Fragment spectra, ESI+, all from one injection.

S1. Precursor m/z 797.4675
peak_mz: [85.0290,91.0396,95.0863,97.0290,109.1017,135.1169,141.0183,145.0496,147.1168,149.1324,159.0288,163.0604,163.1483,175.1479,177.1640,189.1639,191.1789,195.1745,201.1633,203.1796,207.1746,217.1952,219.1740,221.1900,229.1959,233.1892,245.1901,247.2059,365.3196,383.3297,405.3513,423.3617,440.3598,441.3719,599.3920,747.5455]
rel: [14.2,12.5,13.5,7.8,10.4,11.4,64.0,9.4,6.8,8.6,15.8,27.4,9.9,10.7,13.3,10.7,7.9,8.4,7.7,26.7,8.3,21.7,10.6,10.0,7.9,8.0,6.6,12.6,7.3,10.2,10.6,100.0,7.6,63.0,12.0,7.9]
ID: [M+H]+ of C42H68O14; a weak lead is Soyasaponin III, CC1(C)CC(O)C2(C)CCC3(C)C(=CCC4C5(C)CCC(OC6OC(C(=O)O)C(O)C(O)C6OC6OC(CO)C(O)C(O)C6O)C(C)(CO)C5CCC43C)C2C1 or something close to it. tR 421 s.
Peaks: 85.0290: C4H5O2+ | 91.0396: C3H7O3+ | 95.0863: C7H11+ | 97.0290: C5H5O2+ | 109.1017: C8H13+ | 135.1169: C10H15+ | 141.0183: C6H5O4+ | 145.0496: C6H9O4+ | 147.1168: C11H15+ | 149.1324: C11H17+ | 159.0288: C6H7O5+ | 163.0604: C6H11O5+ | 163.1483: C12H19+ | 175.1479: C13H19+ | 177.1640: C13H21+ | 191.1789: C14H23+ | 195.1745: C13H23O+ | 201.1633: C15H21+ | 203.1796: C15H23+ | 207.1746: C14H23O+ | 217.1952: C16H25+ | 219.1740: C15H23O+ | 221.1900: C15H25O+ | 229.1959: C17H25+ | 233.1892: C16H25O+ | 245.1901: C17H25O+ | 247.2059: C17H27O+ | 365.3196: C27H41+ | 383.3297: C27H43O+ | 405.3513: C30H45+ | 423.3617: C30H47O+ | 441.3719: C30H49O2+
Chance of each structure for C42H68O14 [M+H]+: Soyasaponin III, CC1(C)CC(O)C2(C)CCC3(C)C(=CCC4C5(C)CCC(OC6OC(C(=O)O)C(O)C(O)C6OC6OC(CO)C(O)C(O)C6O)C(C)(CO)C5CCC43C)C2C1 29% | none of these 71%

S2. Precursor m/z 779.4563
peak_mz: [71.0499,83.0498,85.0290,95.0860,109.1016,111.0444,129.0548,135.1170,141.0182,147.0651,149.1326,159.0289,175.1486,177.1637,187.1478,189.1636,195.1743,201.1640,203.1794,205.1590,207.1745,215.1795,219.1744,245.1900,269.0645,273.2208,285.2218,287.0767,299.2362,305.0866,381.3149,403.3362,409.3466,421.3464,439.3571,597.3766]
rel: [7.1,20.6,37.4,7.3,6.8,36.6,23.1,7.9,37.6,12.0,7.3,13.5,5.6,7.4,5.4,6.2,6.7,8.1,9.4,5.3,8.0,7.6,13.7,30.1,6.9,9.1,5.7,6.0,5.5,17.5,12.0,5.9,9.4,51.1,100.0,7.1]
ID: C42H67O13+; most likely C42H66O13 as [M+H]+. No structure assigned. Class: Prenol lipids. tR 422 s.
Peaks: 71.0499: C4H7O+ | 83.0498: C5H7O+ | 85.0290: C4H5O2+ | 95.0860: C7H11+ | 109.1016: C8H13+ | 111.0444: C6H7O2+ | 129.0548: C6H9O3+ | 135.1170: C10H15+ | 141.0182: C6H5O4+ | 147.0651: C6H11O4+ | 149.1326: C11H17+ | 159.0289: C6H7O5+ | 175.1486: C13H19+ | 177.1637: C13H21+ | 187.1478: C14H19+ | 195.1743: C13H23O+ | 201.1640: C15H21+ | 203.1794: C15H23+ | 205.1590: C14H21O+ | 207.1745: C14H23O+ | 215.1795: C16H23+ | 219.1744: C15H23O+ | 245.1900: C17H25O+ | 273.2208: C19H29O+ | 285.2218: C20H29O+ | 287.0767: C12H15O8+ | 299.2362: C21H31O+ | 305.0866: C12H17O9+ | 381.3149: C27H41O+ | 403.3362: C30H43+ | 409.3466: C29H45O+ | 421.3464: C30H45O+ | 439.3571: C30H47O2+ | 597.3766: C36H53O7+

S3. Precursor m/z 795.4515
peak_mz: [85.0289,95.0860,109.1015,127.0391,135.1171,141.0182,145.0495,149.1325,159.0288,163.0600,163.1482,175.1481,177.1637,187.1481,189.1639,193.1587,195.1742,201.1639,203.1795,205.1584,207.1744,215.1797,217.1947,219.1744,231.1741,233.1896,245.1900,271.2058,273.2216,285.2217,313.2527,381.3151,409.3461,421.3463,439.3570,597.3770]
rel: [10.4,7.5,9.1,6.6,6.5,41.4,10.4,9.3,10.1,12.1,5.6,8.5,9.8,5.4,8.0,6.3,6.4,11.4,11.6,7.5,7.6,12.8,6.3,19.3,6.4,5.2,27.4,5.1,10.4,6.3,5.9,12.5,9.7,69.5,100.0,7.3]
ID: C42H67O14+; most likely C42H66O14 as [M+H]+. No structure assigned. tR 422 s.
Peaks: 85.0289: C4H5O2+ | 95.0860: C7H11+ | 109.1015: C8H13+ | 127.0391: C6H7O3+ | 135.1171: C10H15+ | 141.0182: C6H5O4+ | 145.0495: C6H9O4+ | 149.1325: C11H17+ | 159.0288: C6H7O5+ | 163.0600: C6H11O5+ | 163.1482: C12H19+ | 175.1481: C13H19+ | 177.1637: C13H21+ | 187.1481: C14H19+ | 193.1587: C13H21O+ | 195.1742: C13H23O+ | 201.1639: C15H21+ | 203.1795: C15H23+ | 205.1584: C14H21O+ | 207.1744: C14H23O+ | 215.1797: C16H23+ | 217.1947: C16H25+ | 219.1744: C15H23O+ | 231.1741: C16H23O+ | 233.1896: C16H25O+ | 245.1900: C17H25O+ | 271.2058: C19H27O+ | 273.2216: C19H29O+ | 285.2217: C20H29O+ | 313.2527: C22H33O+ | 381.3151: C27H41O+ | 409.3461: C29H45O+ | 421.3463: C30H45O+ | 439.3570: C30H47O2+ | 597.3770: C36H53O7+
Chance of each structure for C42H66O14 [M+H]+: CC1(C)CC(=O)C2(C)CCC3(C)C(=CCC4C5(C)CCC(OC6OC(C(=O)O)C(O)C(O)C6OC6OC(CO)C(O)C(O)C6O)C(C)(CO)C5CCC43C)C2C1 11% | none of these 89%

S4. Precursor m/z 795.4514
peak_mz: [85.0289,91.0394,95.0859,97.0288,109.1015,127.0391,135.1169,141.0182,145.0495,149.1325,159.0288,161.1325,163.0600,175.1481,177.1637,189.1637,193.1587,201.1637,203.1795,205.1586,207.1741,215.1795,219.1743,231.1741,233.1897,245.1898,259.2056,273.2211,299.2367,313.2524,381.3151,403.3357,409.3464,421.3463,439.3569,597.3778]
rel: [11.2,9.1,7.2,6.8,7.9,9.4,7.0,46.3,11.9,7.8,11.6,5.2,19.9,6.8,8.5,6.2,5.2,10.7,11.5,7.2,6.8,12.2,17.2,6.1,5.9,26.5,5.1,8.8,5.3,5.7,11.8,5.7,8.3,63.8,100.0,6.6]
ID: C42H67O14+; most likely C42H66O14 as [M+H]+. No structure assigned. tR 423 s.
Peaks: 85.0289: C4H5O2+ | 91.0394: C3H7O3+ | 95.0859: C7H11+ | 97.0288: C5H5O2+ | 109.1015: C8H13+ | 127.0391: C6H7O3+ | 135.1169: C10H15+ | 141.0182: C6H5O4+ | 145.0495: C6H9O4+ | 149.1325: C11H17+ | 159.0288: C6H7O5+ | 161.1325: C12H17+ | 163.0600: C6H11O5+ | 175.1481: C13H19+ | 177.1637: C13H21+ | 193.1587: C13H21O+ | 201.1637: C15H21+ | 203.1795: C15H23+ | 205.1586: C14H21O+ | 207.1741: C14H23O+ | 215.1795: C16H23+ | 219.1743: C15H23O+ | 231.1741: C16H23O+ | 233.1897: C16H25O+ | 245.1898: C17H25O+ | 259.2056: C18H27O+ | 273.2211: C19H29O+ | 299.2367: C21H31O+ | 313.2524: C22H33O+ | 381.3151: C27H41O+ | 403.3357: C30H43+ | 409.3464: C29H45O+ | 421.3463: C30H45O+ | 439.3569: C30H47O2+ | 597.3778: C36H53O7+
Chance of each structure for C42H66O14 [M+H]+: CC1(C)CC(=O)C2(C)CCC3(C)C(=CCC4C5(C)CCC(OC6OC(C(=O)O)C(O)C(O)C6OC6OC(CO)C(O)C(O)C6O)C(C)(CO)C5CCC43C)C2C1 11% | none of these 89%

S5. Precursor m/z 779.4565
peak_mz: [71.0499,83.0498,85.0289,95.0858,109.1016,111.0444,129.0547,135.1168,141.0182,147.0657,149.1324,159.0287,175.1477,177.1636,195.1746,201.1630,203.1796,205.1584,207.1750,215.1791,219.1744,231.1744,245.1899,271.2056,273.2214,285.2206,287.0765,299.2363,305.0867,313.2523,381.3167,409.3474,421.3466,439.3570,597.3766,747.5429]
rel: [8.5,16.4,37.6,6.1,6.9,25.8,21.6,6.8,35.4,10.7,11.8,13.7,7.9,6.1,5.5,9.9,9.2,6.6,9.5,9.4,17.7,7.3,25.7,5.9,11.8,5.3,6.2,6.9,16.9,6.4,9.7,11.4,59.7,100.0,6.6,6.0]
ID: C42H67O13+; most likely C42H66O13 as [M+H]+. No structure assigned. Class: Prenol lipids. tR 425 s.
Peaks: 71.0499: C4H7O+ | 83.0498: C5H7O+ | 85.0289: C4H5O2+ | 95.0858: C7H11+ | 109.1016: C8H13+ | 111.0444: C6H7O2+ | 129.0547: C6H9O3+ | 135.1168: C10H15+ | 141.0182: C6H5O4+ | 147.0657: C6H11O4+ | 149.1324: C11H17+ | 159.0287: C6H7O5+ | 175.1477: C13H19+ | 177.1636: C13H21+ | 195.1746: C13H23O+ | 203.1796: C15H23+ | 205.1584: C14H21O+ | 207.1750: C14H23O+ | 215.1791: C16H23+ | 219.1744: C15H23O+ | 231.1744: C16H23O+ | 245.1899: C17H25O+ | 271.2056: C19H27O+ | 273.2214: C19H29O+ | 285.2206: C20H29O+ | 287.0765: C12H15O8+ | 299.2363: C21H31O+ | 305.0867: C12H17O9+ | 313.2523: C22H33O+ | 381.3167: C27H41O+ | 409.3474: C29H45O+ | 421.3466: C30H45O+ | 439.3570: C30H47O2+ | 597.3766: C36H53O7+

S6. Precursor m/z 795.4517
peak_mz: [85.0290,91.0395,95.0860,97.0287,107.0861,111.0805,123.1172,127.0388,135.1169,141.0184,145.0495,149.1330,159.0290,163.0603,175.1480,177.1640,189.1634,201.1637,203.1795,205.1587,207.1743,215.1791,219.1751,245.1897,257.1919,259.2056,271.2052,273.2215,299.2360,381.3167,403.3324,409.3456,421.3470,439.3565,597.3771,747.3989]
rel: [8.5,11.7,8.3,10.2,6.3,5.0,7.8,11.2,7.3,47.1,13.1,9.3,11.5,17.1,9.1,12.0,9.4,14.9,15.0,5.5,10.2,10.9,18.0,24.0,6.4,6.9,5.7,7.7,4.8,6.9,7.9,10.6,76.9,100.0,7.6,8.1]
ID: C42H67O14+; most likely C42H66O14 as [M+H]+. No structure assigned. tR 426 s.
Peaks: 85.0290: C4H5O2+ | 91.0395: C3H7O3+ | 95.0860: C7H11+ | 97.0287: C5H5O2+ | 107.0861: C8H11+ | 111.0805: C7H11O+ | 123.1172: C9H15+ | 127.0388: C6H7O3+ | 135.1169: C10H15+ | 141.0184: C6H5O4+ | 145.0495: C6H9O4+ | 149.1330: C11H17+ | 159.0290: C6H7O5+ | 163.0603: C6H11O5+ | 175.1480: C13H19+ | 177.1640: C13H21+ | 201.1637: C15H21+ | 203.1795: C15H23+ | 205.1587: C14H21O+ | 207.1743: C14H23O+ | 215.1791: C16H23+ | 219.1751: C15H23O+ | 245.1897: C17H25O+ | 259.2056: C18H27O+ | 271.2052: C19H27O+ | 273.2215: C19H29O+ | 299.2360: C21H31O+ | 381.3167: C27H41O+ | 409.3456: C29H45O+ | 421.3470: C30H45O+ | 439.3565: C30H47O2+ | 597.3771: C36H53O7+ | 747.3989: C40H59O13+
Chance of each structure for C42H66O14 [M+H]+: CC1(C)CC(=O)C2(C)CCC3(C)C(=CCC4C5(C)CCC(OC6OC(C(=O)O)C(O)C(O)C6OC6OC(CO)C(O)C(O)C6O)C(C)(CO)C5CCC43C)C2C1 11% | none of these 89%

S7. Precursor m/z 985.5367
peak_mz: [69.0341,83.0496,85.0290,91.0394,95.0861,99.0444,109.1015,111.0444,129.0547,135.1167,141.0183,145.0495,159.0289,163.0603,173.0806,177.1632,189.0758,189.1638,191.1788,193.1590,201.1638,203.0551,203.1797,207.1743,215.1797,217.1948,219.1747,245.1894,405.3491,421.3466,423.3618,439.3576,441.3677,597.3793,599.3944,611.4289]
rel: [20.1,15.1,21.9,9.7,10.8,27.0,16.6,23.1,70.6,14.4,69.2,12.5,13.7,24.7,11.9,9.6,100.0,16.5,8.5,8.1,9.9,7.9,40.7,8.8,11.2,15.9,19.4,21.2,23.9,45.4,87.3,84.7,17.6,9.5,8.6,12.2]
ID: [M+H]+ of C50H80O19; a weak lead is CC(=O)OC1CC(C)(C)CC2C3=CCC4C5(C)CCC(OC6OC(C(=O)O)C(O)C(O)C6OC6OC(CO)C(O)C(O)C6OC6OC(C)C(O)C(O)C6O)C(C)(CO)C5CCC4(C)C3(C)CCC12C or something close to it. This scan alone may not settle the call. tR 426 s.
Peaks: 69.0341: C4H5O+ | 83.0496: C5H7O+ | 85.0290: C4H5O2+ | 91.0394: C3H7O3+ | 95.0861: C7H11+ | 99.0444: C5H7O2+ | 109.1015: C8H13+ | 111.0444: C6H7O2+ | 129.0547: C6H9O3+ | 135.1167: C10H15+ | 141.0183: C6H5O4+ | 145.0495: C6H9O4+ | 159.0289: C6H7O5+ | 163.0603: C6H11O5+ | 173.0806: C8H13O4+ | 177.1632: C13H21+ | 189.0758: C8H13O5+ | 191.1788: C14H23+ | 193.1590: C13H21O+ | 201.1638: C15H21+ | 203.0551: C8H11O6+ | 203.1797: C15H23+ | 207.1743: C14H23O+ | 215.1797: C16H23+ | 217.1948: C16H25+ | 219.1747: C15H23O+ | 245.1894: C17H25O+ | 421.3466: C30H45O+ | 423.3618: C30H47O+ | 439.3576: C30H47O2+ | 597.3793: C36H53O7+ | 599.3944: C36H55O7+ | 611.4289: C38H59O6+

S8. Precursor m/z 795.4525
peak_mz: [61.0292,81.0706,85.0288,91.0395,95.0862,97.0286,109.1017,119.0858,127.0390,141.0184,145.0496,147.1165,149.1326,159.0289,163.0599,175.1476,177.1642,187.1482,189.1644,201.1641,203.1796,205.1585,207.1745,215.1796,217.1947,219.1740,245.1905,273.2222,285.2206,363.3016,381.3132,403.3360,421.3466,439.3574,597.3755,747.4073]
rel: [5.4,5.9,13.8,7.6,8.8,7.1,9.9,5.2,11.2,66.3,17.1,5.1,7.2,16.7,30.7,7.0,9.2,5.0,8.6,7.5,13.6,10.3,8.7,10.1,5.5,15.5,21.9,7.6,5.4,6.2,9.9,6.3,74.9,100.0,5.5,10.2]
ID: C42H67O14+; most likely C42H66O14 as [M+H]+. No structure assigned. tR 427 s.
Peaks: 61.0292: C2H5O2+ | 81.0706: C6H9+ | 85.0288: C4H5O2+ | 91.0395: C3H7O3+ | 95.0862: C7H11+ | 97.0286: C5H5O2+ | 109.1017: C8H13+ | 119.0858: C9H11+ | 127.0390: C6H7O3+ | 141.0184: C6H5O4+ | 145.0496: C6H9O4+ | 147.1165: C11H15+ | 149.1326: C11H17+ | 159.0289: C6H7O5+ | 163.0599: C6H11O5+ | 175.1476: C13H19+ | 177.1642: C13H21+ | 187.1482: C14H19+ | 201.1641: C15H21+ | 203.1796: C15H23+ | 205.1585: C14H21O+ | 207.1745: C14H23O+ | 215.1796: C16H23+ | 217.1947: C16H25+ | 219.1740: C15H23O+ | 245.1905: C17H25O+ | 273.2222: C19H29O+ | 285.2206: C20H29O+ | 403.3360: C30H43+ | 421.3466: C30H45O+ | 439.3574: C30H47O2+
Chance of each structure for C42H66O14 [M+H]+: CC1(C)CC(=O)C2(C)CCC3(C)C(=CCC4C5(C)CCC(OC6OC(C(=O)O)C(O)C(O)C6OC6OC(CO)C(O)C(O)C6O)C(C)(CO)C5CCC43C)C2C1 11% | none of these 89%

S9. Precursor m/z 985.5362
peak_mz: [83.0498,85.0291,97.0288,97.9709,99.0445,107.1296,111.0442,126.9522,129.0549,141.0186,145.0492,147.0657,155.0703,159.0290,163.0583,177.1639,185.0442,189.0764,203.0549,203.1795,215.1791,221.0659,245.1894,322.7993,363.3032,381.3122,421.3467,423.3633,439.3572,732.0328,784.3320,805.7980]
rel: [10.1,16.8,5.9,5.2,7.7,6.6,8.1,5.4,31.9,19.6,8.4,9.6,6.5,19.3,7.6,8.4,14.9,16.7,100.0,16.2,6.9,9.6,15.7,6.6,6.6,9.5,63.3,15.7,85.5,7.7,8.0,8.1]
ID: C50H81O19+; most likely C50H80O19 as [M+H]+. No structure assigned. This scan alone may not settle the call. tR 427 s.
Peaks: 83.0498: C5H7O+ | 85.0291: C4H5O2+ | 97.0288: C5H5O2+ | 99.0445: C5H7O2+ | 111.0442: C6H7O2+ | 129.0549: C6H9O3+ | 141.0186: C6H5O4+ | 145.0492: C6H9O4+ | 147.0657: C6H11O4+ | 155.0703: C8H11O3+ | 159.0290: C6H7O5+ | 177.1639: C13H21+ | 185.0442: C8H9O5+ | 189.0764: C8H13O5+ | 203.0549: C8H11O6+ | 203.1795: C15H23+ | 215.1791: C16H23+ | 221.0659: C8H13O7+ | 245.1894: C17H25O+ | 421.3467: C30H45O+ | 423.3633: C30H47O+ | 439.3572: C30H47O2+

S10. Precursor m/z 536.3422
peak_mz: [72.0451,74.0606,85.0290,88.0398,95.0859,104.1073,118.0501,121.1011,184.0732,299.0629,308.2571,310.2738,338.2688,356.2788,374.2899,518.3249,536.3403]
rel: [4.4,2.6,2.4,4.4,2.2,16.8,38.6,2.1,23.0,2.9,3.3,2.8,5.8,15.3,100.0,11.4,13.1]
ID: C26H50NO10+; most likely C26H49NO10 as [M+H]+. No structure assigned. Class: Fatty Acyls. tR 427 s.
Peaks: 72.0451: C3H6NO+ | 88.0398: C3H6NO2+ | 104.1073: C5H14NO+ | 118.0501: C4H8NO3+ | 184.0732: C9H12O4+• | 338.2688: C20H36NO3+ | 356.2788: C20H38NO4+ | 374.2899: C20H40NO5+ | 536.3403: C26H50NO10+ precursor

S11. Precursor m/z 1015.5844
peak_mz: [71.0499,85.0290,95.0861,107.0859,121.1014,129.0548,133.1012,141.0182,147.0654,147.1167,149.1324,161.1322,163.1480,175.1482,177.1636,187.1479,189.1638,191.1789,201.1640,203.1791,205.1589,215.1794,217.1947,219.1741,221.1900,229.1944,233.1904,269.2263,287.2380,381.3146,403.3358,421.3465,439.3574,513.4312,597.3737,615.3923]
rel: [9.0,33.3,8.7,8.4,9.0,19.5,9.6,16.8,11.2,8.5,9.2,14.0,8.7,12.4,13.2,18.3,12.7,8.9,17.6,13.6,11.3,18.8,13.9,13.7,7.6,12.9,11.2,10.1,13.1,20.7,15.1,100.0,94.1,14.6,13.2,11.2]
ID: C52H87O19+; most likely C52H86O19 as [M+H]+. No structure assigned. Class: Prenol lipids. tR 429 s.
Peaks: 71.0499: C4H7O+ | 85.0290: C4H5O2+ | 95.0861: C7H11+ | 107.0859: C8H11+ | 121.1014: C9H13+ | 129.0548: C6H9O3+ | 133.1012: C10H13+ | 141.0182: C6H5O4+ | 147.0654: C6H11O4+ | 147.1167: C11H15+ | 149.1324: C11H17+ | 161.1322: C12H17+ | 163.1480: C12H19+ | 175.1482: C13H19+ | 177.1636: C13H21+ | 187.1479: C14H19+ | 191.1789: C14H23+ | 201.1640: C15H21+ | 203.1791: C15H23+ | 205.1589: C14H21O+ | 215.1794: C16H23+ | 217.1947: C16H25+ | 219.1741: C15H23O+ | 221.1900: C15H25O+ | 229.1944: C17H25+ | 233.1904: C16H25O+ | 269.2263: C20H29+ | 287.2380: C20H31O+ | 381.3146: C27H41O+ | 403.3358: C30H43+ | 421.3465: C30H45O+ | 439.3574: C30H47O2+ | 513.4312: C34H57O3+ | 615.3923: C36H55O8+

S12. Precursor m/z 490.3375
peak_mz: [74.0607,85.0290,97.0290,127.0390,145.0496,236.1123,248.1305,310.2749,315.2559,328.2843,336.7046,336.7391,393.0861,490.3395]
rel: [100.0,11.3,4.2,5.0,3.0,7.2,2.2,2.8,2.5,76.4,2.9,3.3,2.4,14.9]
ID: Tentative composition C25H48NO8+. This ion alone may not settle the call. tR 431 s.
Peaks: 85.0290: C4H5O2+ | 97.0290: C5H5O2+ | 127.0390: C6H7O3+ | 236.1123: C9H18NO6+ | 328.2843: C19H38NO3+ | 490.3395: C25H48NO8+ precursor

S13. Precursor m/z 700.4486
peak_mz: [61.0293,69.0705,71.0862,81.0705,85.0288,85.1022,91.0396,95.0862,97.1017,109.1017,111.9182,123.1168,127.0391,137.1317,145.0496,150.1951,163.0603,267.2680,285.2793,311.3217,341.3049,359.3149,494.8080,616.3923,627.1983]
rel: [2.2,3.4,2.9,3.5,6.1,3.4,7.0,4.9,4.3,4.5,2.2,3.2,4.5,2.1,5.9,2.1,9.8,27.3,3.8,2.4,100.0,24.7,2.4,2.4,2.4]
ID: Tentative composition C33H66NO14+. tR 432 s.
Peaks: 85.0288: C4H5O2+ | 91.0396: C3H7O3+ | 95.0862: C7H11+ | 97.1017: C7H13+ | 109.1017: C8H13+ | 127.0391: C6H7O3+ | 145.0496: C6H9O4+ | 163.0603: C6H11O5+ | 267.2680: C18H35O+ | 341.3049: C21H41O3+ | 359.3149: C21H43O4+

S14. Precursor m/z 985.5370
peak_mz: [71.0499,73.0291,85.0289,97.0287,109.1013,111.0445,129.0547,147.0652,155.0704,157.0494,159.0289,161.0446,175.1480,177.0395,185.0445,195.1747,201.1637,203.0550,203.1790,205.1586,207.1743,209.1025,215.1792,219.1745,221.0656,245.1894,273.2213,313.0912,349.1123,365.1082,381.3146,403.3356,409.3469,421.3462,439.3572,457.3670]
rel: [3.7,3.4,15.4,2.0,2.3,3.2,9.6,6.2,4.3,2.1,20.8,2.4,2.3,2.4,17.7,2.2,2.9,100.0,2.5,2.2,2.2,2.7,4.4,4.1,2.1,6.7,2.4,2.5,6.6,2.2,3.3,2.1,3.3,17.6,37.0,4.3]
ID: Ion formula C50H81O19+; adduct and structure open. This scan alone may not settle the call. tR 434 s.
Peaks: 85.0289: C4H5O2+ | 129.0547: C6H9O3+ | 147.0652: C6H11O4+ | 155.0704: C8H11O3+ | 159.0289: C6H7O5+ | 185.0445: C8H9O5+ | 203.0550: C8H11O6+ | 215.1792: C16H23+ | 219.1745: C15H23O+ | 245.1894: C17H25O+ | 349.1123: C14H21O10+ | 421.3462: C30H45O+ | 439.3572: C30H47O2+ | 457.3670: C30H49O3+

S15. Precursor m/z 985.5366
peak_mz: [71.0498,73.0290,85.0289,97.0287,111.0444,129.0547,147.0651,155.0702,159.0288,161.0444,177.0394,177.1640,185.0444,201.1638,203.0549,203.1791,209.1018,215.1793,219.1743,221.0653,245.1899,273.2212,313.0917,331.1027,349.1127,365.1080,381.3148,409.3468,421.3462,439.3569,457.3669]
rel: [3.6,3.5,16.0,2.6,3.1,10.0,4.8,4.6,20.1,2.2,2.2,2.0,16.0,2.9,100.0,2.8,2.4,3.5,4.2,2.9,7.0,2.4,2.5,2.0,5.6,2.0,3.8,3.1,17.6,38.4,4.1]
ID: Ion formula C50H81O19+; adduct and structure open. This scan alone may not settle the call. tR 435 s.
Peaks: 85.0289: C4H5O2+ | 129.0547: C6H9O3+ | 147.0651: C6H11O4+ | 155.0702: C8H11O3+ | 159.0288: C6H7O5+ | 185.0444: C8H9O5+ | 203.0549: C8H11O6+ | 219.1743: C15H23O+ | 245.1899: C17H25O+ | 349.1127: C14H21O10+ | 421.3462: C30H45O+ | 439.3569: C30H47O2+ | 457.3669: C30H49O3+

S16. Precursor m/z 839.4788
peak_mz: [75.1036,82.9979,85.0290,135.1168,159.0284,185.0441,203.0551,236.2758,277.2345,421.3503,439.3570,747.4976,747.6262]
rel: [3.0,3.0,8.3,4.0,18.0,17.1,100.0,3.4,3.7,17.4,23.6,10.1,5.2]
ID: C44H71O15+; most likely C44H70O15 as [M+H]+. No structure assigned. This scan alone may not settle the call. tR 436 s.
Peaks: 85.0290: C4H5O2+ | 135.1168: C10H15+ | 159.0284: C6H7O5+ | 185.0441: C8H9O5+ | 203.0551: C8H11O6+ | 439.3570: C30H47O2+

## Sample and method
Sample origin: Arachis hypogaea
Mass spectrometer: Orbitrap Fusion
This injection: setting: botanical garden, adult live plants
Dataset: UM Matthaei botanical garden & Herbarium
Tags: Plant peptides
